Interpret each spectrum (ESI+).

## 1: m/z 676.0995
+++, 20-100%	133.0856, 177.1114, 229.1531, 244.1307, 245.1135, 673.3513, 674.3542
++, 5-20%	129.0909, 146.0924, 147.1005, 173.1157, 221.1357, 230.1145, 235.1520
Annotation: By mass alone: 133.0856 C6H13O3+, 129.0909 C7H13O2+. RT = 6.8 min

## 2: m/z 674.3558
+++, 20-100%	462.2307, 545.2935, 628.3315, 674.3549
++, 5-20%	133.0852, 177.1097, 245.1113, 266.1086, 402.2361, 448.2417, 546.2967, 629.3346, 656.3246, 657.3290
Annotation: Ion formula probably C31H50N6NaO9+. The selected precursor is its M+1 isotope peak. (p = 0.69). RT = 6.9 min

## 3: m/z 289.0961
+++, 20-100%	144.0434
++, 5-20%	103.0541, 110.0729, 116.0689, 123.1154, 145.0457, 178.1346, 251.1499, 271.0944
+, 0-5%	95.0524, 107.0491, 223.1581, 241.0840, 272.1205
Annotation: C18H13N2O2+; most likely C18H12N2O2 as [M+H]+. No structure assigned. (p = 0.81). RT = 6.9 min.
Peak assignments: 103.0541 = C8H7+ (C10H6N2O2 lost); 144.0434 = C9H6NO+ (C9H7NO lost)
Chance of each structure for C18H12N2O2 [M+H]+: 1,2-Bis(1H-indol-3-yl)ethane-1,2-dione, O=C(C(=O)c1c[nH]c2ccccc12)c1c[nH]c2ccccc12: 15%; not listed: 85%

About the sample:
Organism or sample type: Cutibacterium acnes
MS platform: maXis
Preparation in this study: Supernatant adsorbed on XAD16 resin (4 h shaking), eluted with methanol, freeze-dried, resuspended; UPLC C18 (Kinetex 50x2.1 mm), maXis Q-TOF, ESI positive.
Sample metadata: method: C18 reversed phase, ESI positive, maXis Q-TOF; material: culture supernatant XAD16 extract; strain: KPA171202; medium: BHI liquid medium; setting: anaerobic culture; treatment: monoculture
Title: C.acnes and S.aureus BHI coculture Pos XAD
